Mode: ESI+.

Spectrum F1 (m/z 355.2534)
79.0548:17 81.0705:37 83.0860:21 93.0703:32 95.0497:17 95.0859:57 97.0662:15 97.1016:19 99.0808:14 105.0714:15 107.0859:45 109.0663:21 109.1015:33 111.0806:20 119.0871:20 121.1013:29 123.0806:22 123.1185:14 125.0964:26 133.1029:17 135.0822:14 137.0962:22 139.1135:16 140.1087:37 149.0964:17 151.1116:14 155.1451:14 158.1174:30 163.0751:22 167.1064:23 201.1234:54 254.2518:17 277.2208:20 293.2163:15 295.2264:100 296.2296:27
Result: Small ions: 149.0964 C10H13O+, 137.0962 C9H13O+, 111.0806 C7H11O+, 109.1015 C8H13+, 107.0859 C8H11+, 99.0808 C6H11O+, 97.1016 C7H13+, 95.0859 C7H11+, 95.0497 C6H7O+, 93.0703 C7H9+, 83.0860 C6H11+, 81.0705 C6H9+, 79.0548 C6H7+. It comes off at 273 s.

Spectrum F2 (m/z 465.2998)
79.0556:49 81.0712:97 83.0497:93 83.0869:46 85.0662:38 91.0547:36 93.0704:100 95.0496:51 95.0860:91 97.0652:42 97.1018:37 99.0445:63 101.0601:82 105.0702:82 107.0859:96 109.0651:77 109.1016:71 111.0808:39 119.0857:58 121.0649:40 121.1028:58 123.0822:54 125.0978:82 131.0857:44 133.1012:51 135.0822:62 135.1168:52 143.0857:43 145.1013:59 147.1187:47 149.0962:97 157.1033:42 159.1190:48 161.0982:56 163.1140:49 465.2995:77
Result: Best ion formula, uncertain: C30H41O4+. It comes off at 274 s.
Peak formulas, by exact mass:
  83.0497 C5H7O+
  91.0547 C7H7+
  93.0704 C7H9+
  95.0496 C6H7O+
  95.0860 C7H11+
  97.0652 C6H9O+
  97.1018 C7H13+
  99.0445 C5H7O2+
  101.0601 C5H9O2+
  105.0702 C8H9+
  107.0859 C8H11+
  109.0651 C7H9O+
  109.1016 C8H13+
  111.0808 C7H11O+
  119.0857 C9H11+
  121.0649 C8H9O+
  131.0857 C10H11+
  133.1012 C10H13+
  135.1168 C10H15+
  143.0857 C11H11+
  145.1013 C11H13+
  149.0962 C10H13O+
  465.2995 C30H41O4+ precursor

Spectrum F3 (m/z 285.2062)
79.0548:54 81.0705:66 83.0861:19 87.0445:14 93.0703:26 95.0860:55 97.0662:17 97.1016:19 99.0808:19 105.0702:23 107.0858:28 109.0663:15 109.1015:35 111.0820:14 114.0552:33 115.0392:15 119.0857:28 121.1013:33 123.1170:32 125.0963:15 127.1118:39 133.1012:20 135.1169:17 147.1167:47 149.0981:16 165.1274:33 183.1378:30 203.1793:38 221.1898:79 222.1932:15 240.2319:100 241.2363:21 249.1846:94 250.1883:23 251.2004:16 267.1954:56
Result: Composition C16H29O4+; not identified further. It comes off at 275 s.
Peak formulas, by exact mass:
  79.0548 C6H7+
  81.0705 C6H9+
  83.0861 C6H11+
  87.0445 C4H7O2+ (loss of C12H22O2)
  93.0703 C7H9+ (loss of C9H20O4)
  95.0860 C7H11+ (loss of C9H18O4)
  97.1016 C7H13+ (loss of C9H16O4)
  99.0808 C6H11O+ (loss of C10H18O3)
  105.0702 C8H9+ (loss of C8H20O4)
  107.0858 C8H11+ (loss of C8H18O4)
  109.1015 C8H13+ (loss of C8H16O4)
  115.0392 C5H7O3+ (loss of C11H22O)
  119.0857 C9H11+ (loss of C7H18O4)
  123.1170 C9H15+ (loss of C7H14O4)
  127.1118 C8H15O+ (loss of C8H14O3)
  133.1012 C10H13+ (loss of C6H16O4)
  135.1169 C10H15+ (loss of C6H14O4)
  147.1167 C11H15+ (loss of C5H14O4)
  165.1274 C11H17O+ (loss of C5H12O3)
  183.1378 C11H19O2+ (loss of C5H10O2)
  203.1793 C15H23+ (loss of CH6O4)
  221.1898 C15H25O+ (loss of CH2O2 + H2O)
  249.1846 C16H25O2+ (loss of 2 H2O)
  267.1954 C16H27O3+ (loss of H2O)

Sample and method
Source given for the study: environmental samples
Acquired on: Q-Exactive
Preparation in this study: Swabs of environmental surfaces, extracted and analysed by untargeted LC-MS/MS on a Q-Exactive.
Setting: human habitat
Material: environmental swab
Dataset: MS Human Habitat Group 2
